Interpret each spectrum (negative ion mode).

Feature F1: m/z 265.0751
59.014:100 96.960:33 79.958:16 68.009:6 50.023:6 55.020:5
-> Ion C10H17O6S-, likely [M-H]- of C10H18O6S; structure open. This scan alone may not settle the call. Confidence 0.72. Elutes at 19.6 min. Energy setting: 77.

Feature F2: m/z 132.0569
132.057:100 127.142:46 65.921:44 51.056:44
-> Ion formula probably C7H6N3-. Much of the strong signal is not assigned to this ion. Elutes at 19.7 min. Energy setting: 77.

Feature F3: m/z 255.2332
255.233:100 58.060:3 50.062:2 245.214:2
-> Composition C16H31O2-; not identified further. Elutes at 19.6 min. Energy setting: 77.

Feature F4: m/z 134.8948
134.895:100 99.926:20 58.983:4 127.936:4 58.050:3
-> Likely inorganic or metal-containing ion. This scan alone may not settle the call. Confidence 0.78. Elutes at 19.6 min. Energy setting: 77.

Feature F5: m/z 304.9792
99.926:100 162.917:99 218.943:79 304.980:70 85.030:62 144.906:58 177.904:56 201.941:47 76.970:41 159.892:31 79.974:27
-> Likely inorganic or metal-containing ion. Confidence 0.80. Elutes at 19.6 min. Energy setting: 77.

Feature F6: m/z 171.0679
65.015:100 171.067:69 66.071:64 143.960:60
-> Ion C9H7N4-, likely [M-H]- of C9H8N4; structure open. The spectrum may be mixed. Elutes at 19.6 min. Energy setting: 77.

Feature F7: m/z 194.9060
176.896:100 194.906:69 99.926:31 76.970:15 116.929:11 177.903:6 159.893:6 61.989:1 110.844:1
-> Likely inorganic or metal-containing ion. Confidence 0.80. Elutes at 19.7 min. Energy setting: 77.

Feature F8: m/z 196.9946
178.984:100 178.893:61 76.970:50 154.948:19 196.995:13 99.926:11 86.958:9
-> Likely inorganic or metal-containing ion. Confidence 0.80. The spectrum may be mixed. Elutes at 19.6 min. Energy setting: 77.

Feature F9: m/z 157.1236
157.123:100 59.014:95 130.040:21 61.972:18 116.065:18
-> Ion C9H17O2-, likely [M-H]- of C9H18O2; structure open. Confidence 0.89. The spectrum may be mixed. Elutes at 19.6 min. Energy setting: 77.
Candidates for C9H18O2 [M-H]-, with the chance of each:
Heptyl acetate, CCCCCCCOC(C)=O 0.28
not listed 0.72

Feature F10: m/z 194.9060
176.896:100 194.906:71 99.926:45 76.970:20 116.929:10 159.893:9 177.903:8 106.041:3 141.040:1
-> Likely inorganic or metal-containing ion. Confidence 0.80. Elutes at 19.6 min. Energy setting: 77.

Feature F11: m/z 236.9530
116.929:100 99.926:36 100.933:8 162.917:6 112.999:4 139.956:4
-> Likely inorganic or metal-containing ion. This scan alone may not settle the call. Confidence 0.78. Elutes at 19.6 min. Energy setting: 77.

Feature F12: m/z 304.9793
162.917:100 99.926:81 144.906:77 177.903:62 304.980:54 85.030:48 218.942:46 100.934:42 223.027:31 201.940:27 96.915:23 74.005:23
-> Likely inorganic or metal-containing ion. Confidence 0.80. Elutes at 19.6 min. Energy setting: 77.

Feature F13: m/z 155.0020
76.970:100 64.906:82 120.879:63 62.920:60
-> Ion formula probably C3H7O5S-. Elutes at 19.6 min. Energy setting: 77.

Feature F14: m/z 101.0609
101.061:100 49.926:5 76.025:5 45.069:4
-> Composition C5H9O2-; not identified further. Elutes at 19.7 min. Energy setting: 77.

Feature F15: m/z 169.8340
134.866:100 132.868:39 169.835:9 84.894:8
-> Likely inorganic or metal-containing ion. This scan alone may not settle the call. Confidence 0.78. Elutes at 19.6 min. Energy setting: 77.

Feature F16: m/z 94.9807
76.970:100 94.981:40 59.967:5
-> Composition CH3O3S-; not identified further. This scan alone may not settle the call. Confidence 0.90. Elutes at 19.7 min. Energy setting: 77.
Candidates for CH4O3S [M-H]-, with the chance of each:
Methanesulfonic acid, CS(=O)(=O)O 0.15
C=S(=O)(O)O 0.03
not listed 0.82

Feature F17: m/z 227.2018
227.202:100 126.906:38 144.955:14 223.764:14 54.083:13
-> Composition C14H27O2-; not identified further. The spectrum may be mixed. Elutes at 19.6 min. Energy setting: 77.

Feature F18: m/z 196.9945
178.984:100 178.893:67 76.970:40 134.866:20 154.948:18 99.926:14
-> Likely inorganic or metal-containing ion. Confidence 0.80. The spectrum may be mixed. Elutes at 19.6 min. Energy setting: 77.

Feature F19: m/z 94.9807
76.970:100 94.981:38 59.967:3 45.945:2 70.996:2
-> Composition CH3O3S-; not identified further. This scan alone may not settle the call. Confidence 0.92. Elutes at 19.6 min. Energy setting: 77.

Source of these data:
Source: Escherichia coli
Acquired on: Thermo Orbitrap Exploris 240
This injection: strain: clinical isolate; dose: 4x MIC; time: 2 h; material: bacterial cell pellet
Dataset: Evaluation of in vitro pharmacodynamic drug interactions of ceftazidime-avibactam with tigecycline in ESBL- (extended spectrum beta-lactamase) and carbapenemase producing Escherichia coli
